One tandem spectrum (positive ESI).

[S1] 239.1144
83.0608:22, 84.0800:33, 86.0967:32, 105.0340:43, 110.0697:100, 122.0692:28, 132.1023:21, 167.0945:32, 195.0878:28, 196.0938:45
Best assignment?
Neutral losses: C5H7NO3 to 110.0697. Low-mass fragments fit 86.0967 C5H12N+, 84.0800 C5H10N+, 83.0608 C4H7N2+. Possible markers: 86.0967 (leucine or isoleucine immonium), 84.0800 (lysine or pipecolate immonium). Observed at 0.3 min.

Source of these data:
Organism or sample type: Homo sapiens
MS platform: maXis
Preparation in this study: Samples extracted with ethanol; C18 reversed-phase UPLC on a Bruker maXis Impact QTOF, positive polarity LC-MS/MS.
Material: feces
Method: C18 RP-UPLC maXis Impact positive mode
Clinical group: healthy late preterm infant
MassIVE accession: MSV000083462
